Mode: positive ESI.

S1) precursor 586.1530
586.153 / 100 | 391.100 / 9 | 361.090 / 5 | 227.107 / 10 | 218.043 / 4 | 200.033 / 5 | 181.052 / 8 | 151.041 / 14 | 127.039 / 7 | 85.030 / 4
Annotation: Tentative composition C26H29NNaO13+. This ion alone may not settle the call. Confidence 0.89. Eluted at 191 s.
Annotated peaks: 586.153 C26H29NNaO13+ (precursor) | 391.100 C17H20NaO9+ | 361.090 C16H18NaO8+ | 227.107 C15H15O2+ | 218.043 C9H9NNaO4+ | 200.033 C9H7NNaO3+ | 181.052 C12H7NO+• | 127.039 C6H7O3+

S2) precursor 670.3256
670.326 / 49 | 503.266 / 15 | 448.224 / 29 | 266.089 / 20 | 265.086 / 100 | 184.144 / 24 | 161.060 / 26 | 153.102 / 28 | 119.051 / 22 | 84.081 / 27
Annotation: Low-mass fragments fit 84.081 C5H10N+. Often a marker: 84.081 (lysine or pipecolate immonium); isomers are possible. No confident formula. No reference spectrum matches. Eluted at 191 s.

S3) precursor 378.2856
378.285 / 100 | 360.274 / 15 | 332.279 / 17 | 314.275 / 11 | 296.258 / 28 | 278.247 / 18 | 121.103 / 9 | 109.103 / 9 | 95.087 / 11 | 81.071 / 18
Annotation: Ranked ion formulas (unconfirmed): C19H40NO6+ 0.80. The first would be C19H39NO6 as [M+H]+. If C19H40NO6+: fragment formulas: 360.274 C19H38NO5+, 332.279 C18H38NO4+, 296.258 C18H34NO2+, 278.247 C18H32NO+, 81.071 C6H9+. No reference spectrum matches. Eluted at 192 s.

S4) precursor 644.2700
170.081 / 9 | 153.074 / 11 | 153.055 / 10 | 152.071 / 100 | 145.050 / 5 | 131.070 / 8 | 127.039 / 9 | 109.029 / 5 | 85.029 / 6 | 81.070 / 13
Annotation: Tentative composition C33H42NO12+. This ion alone may not settle the call. Confidence 0.67. Eluted at 192 s.
Annotated peaks: 170.081 C8H12NO3+ | 153.055 C8H9O3+ | 152.071 C8H10NO2+ | 145.050 C6H9O4+ | 131.070 C6H11O3+ | 127.039 C6H7O3+ | 109.029 C6H5O2+ | 85.029 C4H5O2+ | 81.070 C6H9+

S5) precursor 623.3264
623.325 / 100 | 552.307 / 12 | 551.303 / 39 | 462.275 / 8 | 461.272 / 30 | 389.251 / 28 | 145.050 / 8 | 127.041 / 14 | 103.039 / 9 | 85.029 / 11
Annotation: Low-mass fragments fit 103.039 C4H7O3+, 85.029 C4H5O2+. No confident formula. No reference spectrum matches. Eluted at 194 s.

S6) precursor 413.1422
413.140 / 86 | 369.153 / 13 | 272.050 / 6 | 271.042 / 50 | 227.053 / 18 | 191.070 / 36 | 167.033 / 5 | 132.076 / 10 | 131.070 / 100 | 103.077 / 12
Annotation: Tentative composition C17H26NaO10+. This scan alone may not settle the call. Confidence 0.76. Eluted at 196 s.
Annotated peaks: 413.140 C17H26NaO10+ (precursor) | 369.153 C16H26NaO8+ loss of CO2 | 271.042 C9H12NaO8+ | 227.053 C8H12NaO6+ | 191.070 C11H11O3+ | 167.033 C6H8NaO4+ | 131.070 C6H11O3+

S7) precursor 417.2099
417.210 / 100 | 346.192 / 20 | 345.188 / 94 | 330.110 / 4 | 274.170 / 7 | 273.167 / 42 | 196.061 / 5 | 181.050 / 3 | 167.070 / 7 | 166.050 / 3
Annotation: Tentative composition C18H34NaO9+. This ion alone may not settle the call. Confidence 0.67. Eluted at 197 s.
Annotated peaks: 417.210 C18H34NaO9+ (precursor) | 345.188 C15H30NaO7+ loss of C3H4O2 | 273.167 C12H26NaO5+ | 167.070 C9H11O3+

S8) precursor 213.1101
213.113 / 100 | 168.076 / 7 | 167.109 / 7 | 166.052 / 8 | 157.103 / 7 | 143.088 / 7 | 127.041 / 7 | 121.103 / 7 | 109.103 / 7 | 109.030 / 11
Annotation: No confident formula. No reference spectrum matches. Eluted at 200 s.

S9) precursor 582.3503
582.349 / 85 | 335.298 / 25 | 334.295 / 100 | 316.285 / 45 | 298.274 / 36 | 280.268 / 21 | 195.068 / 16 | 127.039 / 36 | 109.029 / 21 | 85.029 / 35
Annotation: Low-mass fragments fit 109.029 C6H5O2+, 85.029 C4H5O2+. No confident formula. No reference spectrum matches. Eluted at 201 s.

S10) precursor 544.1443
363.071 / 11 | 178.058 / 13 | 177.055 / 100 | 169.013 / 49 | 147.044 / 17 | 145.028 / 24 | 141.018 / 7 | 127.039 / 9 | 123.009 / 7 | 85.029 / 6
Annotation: C26H26NO12+; most likely C26H22O12 as [M+NH4]+. No structure assigned. Confidence 0.72. Eluted at 201 s.
Annotated peaks: 363.071 C17H15O9+ | 177.055 C10H9O3+ | 169.013 C7H5O5+ | 147.044 C9H7O2+ | 145.028 C9H5O2+ | 141.018 C6H5O4+ | 127.039 C6H7O3+ | 85.029 C4H5O2+

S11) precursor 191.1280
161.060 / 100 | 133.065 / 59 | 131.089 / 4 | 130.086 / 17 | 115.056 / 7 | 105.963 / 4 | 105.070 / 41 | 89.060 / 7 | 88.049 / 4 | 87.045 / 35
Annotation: C9H19O4+; most likely C9H18O4 as [M+H]+. No structure assigned. Some main peaks are unassigned, so the spectrum may be mixed. Eluted at 202 s.

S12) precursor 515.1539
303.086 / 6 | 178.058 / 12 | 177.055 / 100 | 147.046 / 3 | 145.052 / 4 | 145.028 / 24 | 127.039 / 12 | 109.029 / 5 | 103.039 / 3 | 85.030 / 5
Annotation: C26H27O11+; most likely C26H26O11 as [M+H]+. No structure assigned. Confidence 0.70. Eluted at 202 s.
Annotated peaks: 303.086 C16H15O6+ | 177.055 C10H9O3+ | 145.028 C9H5O2+ | 127.039 C6H7O3+ | 109.029 C6H5O2+
Chance of each structure for C26H28O12 [M+H-H2O]+: COc1cc(C=CC(=O)OC2C(O)C(O)C(O)C(OC(=O)C=Cc3ccc(O)c(OC)c3)C2O)ccc1O (9%) | COc1cc(C=CC(=O)OC2C(O)C(O)C(OC(=O)C=Cc3ccc(O)c(OC)c3)C(O)C2O)ccc1O (6%) | none of these (85%)

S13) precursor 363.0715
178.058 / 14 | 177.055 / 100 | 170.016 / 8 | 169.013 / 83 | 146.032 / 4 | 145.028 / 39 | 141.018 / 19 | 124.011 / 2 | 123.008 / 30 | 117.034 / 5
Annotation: Tentative composition C17H15O9+. Possibly formed in the source. Confidence 0.81. Eluted at 202 s.
Annotated peaks: 177.055 C10H9O3+ | 169.013 C7H5O5+ | 145.028 C9H5O2+ | 141.018 C6H5O4+ | 117.034 C8H5O+

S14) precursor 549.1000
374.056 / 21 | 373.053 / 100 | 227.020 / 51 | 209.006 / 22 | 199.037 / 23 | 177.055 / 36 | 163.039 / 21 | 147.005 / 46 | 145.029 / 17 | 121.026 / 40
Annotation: C26H22NaO12+; most likely C26H22O12 as [M+Na]+. No structure assigned. Confidence 0.73. Eluted at 203 s.
Annotated peaks: 227.020 C9H7O7+ | 209.006 C7H6NaO6+ | 199.037 C10H8NaO3+ | 177.055 C10H9O3+ | 163.039 C9H7O3+ | 147.005 C6H4NaO3+ | 145.029 C9H5O2+ | 121.026 C5H6NaO2+

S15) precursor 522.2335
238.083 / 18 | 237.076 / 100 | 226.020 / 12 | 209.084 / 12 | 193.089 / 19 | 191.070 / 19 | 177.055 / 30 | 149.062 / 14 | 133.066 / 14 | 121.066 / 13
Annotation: No confident formula. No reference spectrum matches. Eluted at 203 s.

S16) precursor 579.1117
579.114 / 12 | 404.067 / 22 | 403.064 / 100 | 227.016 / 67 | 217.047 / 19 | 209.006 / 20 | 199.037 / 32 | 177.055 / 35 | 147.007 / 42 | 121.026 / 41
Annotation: Tentative composition C27H24NaO13+. Confidence 0.51. Eluted at 204 s.
Annotated peaks: 579.114 C27H24NaO13+ (precursor) | 227.016 C7H8NaO7+ | 217.047 C10H10NaO4+ | 209.006 C7H6NaO6+ | 199.037 C10H8NaO3+ | 177.055 C10H9O3+ | 121.026 C5H6NaO2+

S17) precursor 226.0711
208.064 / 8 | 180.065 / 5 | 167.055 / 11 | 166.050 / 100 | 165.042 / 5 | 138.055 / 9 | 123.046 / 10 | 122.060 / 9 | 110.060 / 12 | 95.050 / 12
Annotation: [M+H]+ of C10H11NO5; best candidate, uncertain: HDMBOA, COc1ccc2c(c1)OC(O)C(=O)N2OC. Confidence 0.64. Eluted at 204 s.
Annotated peaks: 180.065 C9H10NO3+ loss of CH2O2 | 166.050 C8H8NO3+ loss of C2H4O2 | 138.055 C7H8NO2+ loss of C3H4O3 | 122.060 C7H8NO+ | 110.060 C6H8NO+ | 95.050 C6H7O+
Chance of each structure for C10H11NO5 [M+H]+: HDMBOA, COc1ccc2c(c1)OC(O)C(=O)N2OC (64%) | 4-hydroxy-2,7-dimethoxy-1,4-benzoxazin-3-one, COc1ccc2c(c1)OC(OC)C(=O)N2O (4%) | COC(=O)C(=O)Nc1cc(OC)ccc1O (in silico) (3%) | none of these (29%)

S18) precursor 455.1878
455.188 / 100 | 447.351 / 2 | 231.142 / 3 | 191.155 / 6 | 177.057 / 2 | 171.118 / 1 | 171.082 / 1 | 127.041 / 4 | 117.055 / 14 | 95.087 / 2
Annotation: The ion is C20H32NaO10+. This ion alone may not settle the call. Eluted at 204 s.

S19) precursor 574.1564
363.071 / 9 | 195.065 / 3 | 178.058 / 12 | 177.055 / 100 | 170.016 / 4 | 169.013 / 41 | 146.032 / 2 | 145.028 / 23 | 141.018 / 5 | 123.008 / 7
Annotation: Tentative composition C27H28NO13+. Confidence 0.66. Eluted at 205 s.
Annotated peaks: 363.071 C17H15O9+ | 177.055 C10H9O3+ | 169.013 C7H5O5+ | 145.028 C9H5O2+ | 141.018 C6H5O4+

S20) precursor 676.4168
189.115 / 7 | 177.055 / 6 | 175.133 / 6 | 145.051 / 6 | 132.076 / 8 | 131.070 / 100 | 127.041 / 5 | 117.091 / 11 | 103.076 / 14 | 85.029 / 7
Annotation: Low-mass fragments fit 103.076 C5H11O2+, 85.029 C4H5O2+. No confident formula. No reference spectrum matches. Eluted at 205 s.

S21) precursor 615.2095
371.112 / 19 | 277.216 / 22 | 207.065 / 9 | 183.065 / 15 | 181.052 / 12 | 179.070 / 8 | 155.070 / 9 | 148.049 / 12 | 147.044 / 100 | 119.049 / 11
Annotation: Tentative composition C31H35O13+. Confidence 0.68. Eluted at 205 s.
Annotated peaks: 371.112 C20H19O7+ | 207.065 C11H11O4+ | 183.065 C9H11O4+ | 179.070 C10H11O3+ | 155.070 C8H11O3+ | 147.044 C9H7O2+ | 119.049 C8H7O+

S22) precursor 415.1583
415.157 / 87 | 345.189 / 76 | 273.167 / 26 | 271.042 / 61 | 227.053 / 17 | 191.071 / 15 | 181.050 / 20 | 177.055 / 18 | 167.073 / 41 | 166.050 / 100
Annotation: Tentative composition C17H28NaO10+. This scan alone may not settle the call. Some main peaks are unassigned, so the spectrum may be mixed. Eluted at 206 s.

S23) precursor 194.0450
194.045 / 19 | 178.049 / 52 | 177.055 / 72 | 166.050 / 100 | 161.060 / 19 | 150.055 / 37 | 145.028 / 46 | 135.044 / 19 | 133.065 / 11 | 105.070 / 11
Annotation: The ion is C9H8NO4+. Eluted at 207 s.

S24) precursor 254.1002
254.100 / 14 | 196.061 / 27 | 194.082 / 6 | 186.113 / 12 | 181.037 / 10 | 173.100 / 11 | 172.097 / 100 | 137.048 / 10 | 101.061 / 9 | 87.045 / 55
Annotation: Tentative composition C10H17NNaO5+. Confidence 0.63. Eluted at 207 s.
Annotated peaks: 254.100 C10H17NNaO5+ (precursor) | 194.082 C10H12NO3+ loss of H5NaO2 | 186.113 C9H16NO3+ loss of CHNaO2 | 172.097 C8H14NO3+ loss of C2H3NaO2 | 87.045 C4H7O2+
Chance of each structure for C10H17NO5 [M+Na]+: 2-[acetyl(2-acetyloxyethyl)amino]ethyl acetate, CC(=O)OCCN(CCOC(C)=O)C(C)=O (34%) | none of these (66%)

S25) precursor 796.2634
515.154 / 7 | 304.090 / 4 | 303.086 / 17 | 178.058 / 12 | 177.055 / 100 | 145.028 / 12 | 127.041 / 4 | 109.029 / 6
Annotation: C36H46NO19+; most likely C36H42O19 as [M+NH4]+. No structure assigned. Likely class: Carboxylic acids and derivatives. Confidence 0.99. Eluted at 208 s.
Annotated peaks: 515.154 C26H27O11+ | 303.086 C16H15O6+ | 177.055 C10H9O3+ | 145.028 C9H5O2+ | 109.029 C6H5O2+
Chance of each structure for C36H42O19 [M+NH4]+: Smilaside a, COc1cc(C=CC(=O)OCC2OC(CO)(OC3OC(COC(C)=O)C(OC(C)=O)C(O)C3O)C(OC(=O)C=Cc3ccc(O)c(OC)c3)C2O)ccc1O (13%) | COc1cc(C=CC(=O)OCC2OC(CO)(OC3OC(COC(C)=O)C(O)C(O)C3OC(C)=O)C(OC(=O)C=Cc3ccc(O)c(OC)c3)C2O)ccc1O (8%) | COc1cc(C=CC(=O)OCC2OC(CO)(OC3OC(COC(C)=O)C(O)C(OC(C)=O)C3O)C(OC(=O)C=Cc3ccc(O)c(OC)c3)C2O)ccc1O (3%) | none of these (76%)

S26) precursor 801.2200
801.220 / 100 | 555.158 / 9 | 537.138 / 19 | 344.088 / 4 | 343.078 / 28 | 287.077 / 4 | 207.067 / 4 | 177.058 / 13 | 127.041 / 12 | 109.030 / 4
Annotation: Tentatively COc1cc(C=CC(=O)OCC2OC(CO)(OC3OC(COC(C)=O)C(O)C(OC(C)=O)C3O)C(OC(=O)C=Cc3ccc(O)c(OC)c3)C2O)ccc1O or a related isomer (C36H42O19, [M+Na]+). Confidence 0.52. Eluted at 208 s.
Annotated peaks: 801.220 C36H42NaO19+ (precursor) | 537.138 C26H26NaO11+ | 344.088 C16H17NaO7+• | 343.078 C16H16NaO7+ | 287.077 C12H15O8+ | 109.030 C6H5O2+
Chance of each structure for C36H42O19 [M+Na]+: COc1cc(C=CC(=O)OCC2OC(CO)(OC3OC(COC(C)=O)C(O)C(O)C3OC(C)=O)C(OC(=O)C=Cc3ccc(O)c(OC)c3)C2O)ccc1O (13%) | Smilaside a, COc1cc(C=CC(=O)OCC2OC(CO)(OC3OC(COC(C)=O)C(OC(C)=O)C(O)C3O)C(OC(=O)C=Cc3ccc(O)c(OC)c3)C2O)ccc1O (9%) | COc1cc(C=CC(=O)OCC2OC(CO)(OC3OC(COC(C)=O)C(O)C(OC(C)=O)C3O)C(OC(=O)C=Cc3ccc(O)c(OC)c3)C2O)ccc1O (6%) | none of these (72%)

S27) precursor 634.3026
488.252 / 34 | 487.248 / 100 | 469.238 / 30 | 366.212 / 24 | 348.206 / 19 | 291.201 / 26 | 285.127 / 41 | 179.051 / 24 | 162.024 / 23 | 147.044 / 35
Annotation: C28H48N3O11S+; most likely C28H47N3O11S as [M+H]+. No structure assigned. Confidence 0.74. Eluted at 210 s.
Annotated peaks: 469.238 C23H37N2O6S+ | 348.206 C19H28N2O4+• | 291.201 C15H31O3S+ | 179.051 C8H9N3S+• | 162.024 C8H6N2S+• | 147.044 C9H7O2+
Chance of each structure for C28H47N3O11S [M+H]+: CCCCCC(O)C=CC1C(SCC(NC(=O)CCC(N)C(=O)O)C(=O)NCC(=O)O)CC(O)C1CC(O)CCC(=O)O (in silico) (15%) | none of these (85%)

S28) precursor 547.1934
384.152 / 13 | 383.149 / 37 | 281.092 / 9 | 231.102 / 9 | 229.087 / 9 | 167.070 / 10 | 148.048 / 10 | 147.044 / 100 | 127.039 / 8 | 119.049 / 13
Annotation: C31H31O9+; most likely C31H30O9 as [M+H]+. No structure assigned. Confidence 0.73. Eluted at 211 s.
Annotated peaks: 383.149 C22H23O6+ | 231.102 C14H15O3+ | 229.087 C14H13O3+ | 167.070 C9H11O3+ | 147.044 C9H7O2+ | 127.039 C6H7O3+ | 119.049 C8H7O+

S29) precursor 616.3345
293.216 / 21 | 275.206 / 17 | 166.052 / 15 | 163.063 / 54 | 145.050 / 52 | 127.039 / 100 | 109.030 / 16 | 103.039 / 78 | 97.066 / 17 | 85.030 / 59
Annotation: Tentative composition C30H50NO12+. Confidence 0.51. Eluted at 212 s.
Annotated peaks: 293.216 C21H27N+• | 163.063 C9H9NO2+• | 145.050 C6H9O4+ | 127.039 C6H7O3+ | 103.039 C4H7O3+

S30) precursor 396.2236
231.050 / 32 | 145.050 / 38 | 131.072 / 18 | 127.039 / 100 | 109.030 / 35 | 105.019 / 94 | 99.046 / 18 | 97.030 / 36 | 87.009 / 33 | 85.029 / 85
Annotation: Tentative composition C17H34NO9+. This ion alone may not settle the call. Confidence 0.68. Eluted at 213 s.
Annotated peaks: 145.050 C6H9O4+ | 127.039 C6H7O3+ | 105.019 C3H5O4+ | 85.029 C4H5O2+

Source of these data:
Species: Zea mays
Acquired on: Q-Exactive
This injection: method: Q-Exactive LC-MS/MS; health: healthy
Data set: 3D-Maize I
Accession: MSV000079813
